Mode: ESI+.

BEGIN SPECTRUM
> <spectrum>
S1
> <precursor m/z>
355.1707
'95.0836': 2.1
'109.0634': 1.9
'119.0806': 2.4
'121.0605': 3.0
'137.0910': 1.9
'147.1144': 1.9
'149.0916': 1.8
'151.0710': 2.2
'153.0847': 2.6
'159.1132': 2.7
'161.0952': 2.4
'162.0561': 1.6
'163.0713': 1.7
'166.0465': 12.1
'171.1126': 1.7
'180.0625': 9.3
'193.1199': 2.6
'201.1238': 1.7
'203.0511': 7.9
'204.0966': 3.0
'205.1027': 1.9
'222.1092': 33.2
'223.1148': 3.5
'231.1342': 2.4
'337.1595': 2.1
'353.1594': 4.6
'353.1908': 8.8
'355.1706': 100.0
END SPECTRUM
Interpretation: Fragments with one fitting formula: 149.0916 C5H13N2O3+, 119.0806 C4H11N2O2+. Eluted at 3.3 min.

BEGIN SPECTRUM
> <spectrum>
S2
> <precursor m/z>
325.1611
'107.0438': 14.0
'109.0984': 11.5
'119.0842': 14.6
'123.0798': 15.2 C8H11O+
'129.0669': 15.9
'135.0756': 17.7
'139.0733': 13.8 C6H12NaO2+
'145.0992': 24.3
'147.1121': 13.5
'157.0986': 16.4
'159.1133': 18.2
'161.0966': 12.7 C11H13O+
'163.0746': 11.4 C10H11O2+
'164.1162': 12.1
'171.0763': 12.5
'173.1296': 12.8
'183.0984': 13.9 C8H16NaO3+
'191.1063': 33.7 C12H15O2+
'193.0849': 17.8
'193.1169': 11.9
'197.0934': 13.6
'217.1203': 16.9 C12H18NaO2+
'279.1556': 12.6 C14H24NaO4+ (loss of CH2O2)
'281.1724': 13.7 C14H26NaO4+ (loss of CO2)
'307.1501': 36.7 C15H24NaO5+ (loss of H2O)
'323.1450': 25.8
'323.1832': 31.6
'325.1615': 100.0 C15H26NaO6+ (precursor)
END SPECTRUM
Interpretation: Tentative composition C15H26NaO6+. Estimated probability 0.59. Eluted at 3.3 min.

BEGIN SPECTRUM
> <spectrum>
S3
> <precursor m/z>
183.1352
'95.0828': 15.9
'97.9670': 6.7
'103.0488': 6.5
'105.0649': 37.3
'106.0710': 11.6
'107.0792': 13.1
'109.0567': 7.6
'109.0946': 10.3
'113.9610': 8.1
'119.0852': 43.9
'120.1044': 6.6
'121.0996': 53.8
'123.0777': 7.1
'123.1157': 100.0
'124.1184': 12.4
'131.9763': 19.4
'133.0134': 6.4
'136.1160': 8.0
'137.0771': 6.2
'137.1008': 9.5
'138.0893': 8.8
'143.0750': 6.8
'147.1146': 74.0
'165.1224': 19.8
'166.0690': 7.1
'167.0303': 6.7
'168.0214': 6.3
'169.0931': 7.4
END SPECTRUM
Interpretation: Mass differences fit 2 H2O to 147.1146. Eluted at 3.3 min.

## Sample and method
Organism or sample type: Atta texana
Acquired on: maXis
Setting: fungus garden layer A
Method: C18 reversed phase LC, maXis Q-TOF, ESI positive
Material: fungus garden
Extract: dichloromethane-methanol (2:1)
Project: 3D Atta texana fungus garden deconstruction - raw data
Tags: Atta texana, Fungus-growing Atta texana
